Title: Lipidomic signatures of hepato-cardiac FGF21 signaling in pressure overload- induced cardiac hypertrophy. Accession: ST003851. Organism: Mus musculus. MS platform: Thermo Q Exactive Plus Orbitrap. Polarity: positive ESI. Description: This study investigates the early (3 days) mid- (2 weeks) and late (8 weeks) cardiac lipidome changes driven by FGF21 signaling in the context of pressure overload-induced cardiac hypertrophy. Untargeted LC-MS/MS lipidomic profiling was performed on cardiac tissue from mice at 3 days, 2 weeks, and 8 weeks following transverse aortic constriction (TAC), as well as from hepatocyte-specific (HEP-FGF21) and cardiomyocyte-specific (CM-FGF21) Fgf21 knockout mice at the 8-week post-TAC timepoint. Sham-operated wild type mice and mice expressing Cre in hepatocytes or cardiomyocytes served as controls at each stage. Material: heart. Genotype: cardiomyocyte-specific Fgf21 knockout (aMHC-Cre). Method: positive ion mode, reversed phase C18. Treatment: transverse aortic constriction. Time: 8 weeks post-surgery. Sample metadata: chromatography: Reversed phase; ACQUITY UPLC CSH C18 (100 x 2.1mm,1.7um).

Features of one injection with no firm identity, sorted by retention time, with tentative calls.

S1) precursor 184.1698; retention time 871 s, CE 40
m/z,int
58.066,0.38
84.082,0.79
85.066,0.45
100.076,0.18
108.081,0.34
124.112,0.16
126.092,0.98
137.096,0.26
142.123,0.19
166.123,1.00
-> Tentative composition C11H22NO+. The call may need more than this one scan. Confidence 0.66. The spectrum may be mixed.
Peak formulas, by exact mass: 58.066 = C3H8N+ (loss of C8H14O); 84.082 = C5H10N+ (loss of C6H12O); 85.066 = C5H9O+ (loss of C6H13N); 100.076 = C5H10NO+ (loss of C6H12); 124.112 = C8H14N+ (loss of C3H8O); 126.092 = C7H12NO+ (loss of C4H10); 142.123 = C8H16NO+ (loss of C3H6)

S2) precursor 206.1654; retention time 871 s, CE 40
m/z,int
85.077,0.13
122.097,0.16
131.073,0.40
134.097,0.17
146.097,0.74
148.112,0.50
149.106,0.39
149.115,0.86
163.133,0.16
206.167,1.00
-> Tentative composition C12H20N3+. This ion alone may not settle the call. Confidence 0.86. The spectrum may be mixed.
Peak formulas, by exact mass: 85.077 = C4H9N2+ (loss of C8H11N); 131.073 = C9H9N+•; 146.097 = C10H12N+ (loss of C2H8N2); 148.112 = C10H14N+ (loss of C2H6N2); 206.167 = C12H20N3+ (precursor)

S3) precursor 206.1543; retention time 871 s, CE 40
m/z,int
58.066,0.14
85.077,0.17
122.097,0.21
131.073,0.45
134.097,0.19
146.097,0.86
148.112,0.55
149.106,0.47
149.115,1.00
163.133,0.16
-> Likely formula C13H19NO ([M+H]+, ion C13H20NO+). Confidence 0.76. The spectrum may be mixed.
Peak formulas, by exact mass: 58.066 = C3H8N+ (loss of C10H12O); 131.073 = C9H9N+•; 146.097 = C10H12N+ (loss of C3H8O); 148.112 = C10H14N+ (loss of C3H6O)
Possible structures for C13H19NO [M+H]+ (probability): CC(=O)CC(C)NCCc1ccccc1 (0.41); other (0.59)

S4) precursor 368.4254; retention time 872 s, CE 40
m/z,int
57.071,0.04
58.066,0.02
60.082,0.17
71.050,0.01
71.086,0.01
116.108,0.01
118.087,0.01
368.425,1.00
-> [M]+ of C25H54N; probably docosyl(trimethyl)azanium, CCCCCCCCCCCCCCCCCCCCCC[N+](C)(C)C or a near isomer. Confidence 0.78.
Peak formulas, by exact mass: 57.071 = C4H9+; 58.066 = C3H8N+; 60.082 = C3H10N+; 71.086 = C5H11+; 368.425 = C25H54N+ (precursor)
Possible structures for C25H54N [M]+ (probability): docosyl(trimethyl)azanium, CCCCCCCCCCCCCCCCCCCCCC[N+](C)(C)C (0.78); other (0.22)

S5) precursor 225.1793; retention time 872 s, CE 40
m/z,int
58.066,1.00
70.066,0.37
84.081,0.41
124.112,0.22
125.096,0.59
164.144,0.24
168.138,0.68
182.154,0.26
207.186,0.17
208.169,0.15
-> No confident formula. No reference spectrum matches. The spectrum may be mixed.

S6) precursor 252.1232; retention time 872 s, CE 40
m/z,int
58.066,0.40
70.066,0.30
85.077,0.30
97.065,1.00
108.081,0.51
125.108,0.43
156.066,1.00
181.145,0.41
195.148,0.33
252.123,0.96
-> Tentative composition C13H18NO4+. The call may need more than this one scan. Confidence 0.74. The spectrum may be mixed.
Peak formulas, by exact mass: 58.066 = C3H8N+ (loss of C10H10O4); 70.066 = C4H8N+ (loss of C9H10O4); 97.065 = C6H9O+ (loss of C7H9NO3); 108.081 = C7H10N+ (loss of C6H8O4); 156.066 = C7H10NO3+ (loss of C6H8O); 252.123 = C13H18NO4+ (precursor)

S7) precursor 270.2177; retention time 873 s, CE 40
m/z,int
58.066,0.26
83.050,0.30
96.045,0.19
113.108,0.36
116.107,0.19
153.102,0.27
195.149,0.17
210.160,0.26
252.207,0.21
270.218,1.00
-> Fragments with one fitting formula: 116.107 C6H14NO+, 113.108 C6H13N2+, 96.045 C5H6NO+, 83.050 C5H7O+. No confident formula. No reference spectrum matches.

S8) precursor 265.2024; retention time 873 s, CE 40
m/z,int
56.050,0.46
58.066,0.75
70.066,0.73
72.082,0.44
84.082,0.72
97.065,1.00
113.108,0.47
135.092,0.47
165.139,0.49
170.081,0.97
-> Fragments with one fitting formula: 113.108 C6H13N2+, 84.082 C5H10N+, 72.082 C4H10N+, 70.066 C4H8N+. No confident formula. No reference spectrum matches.
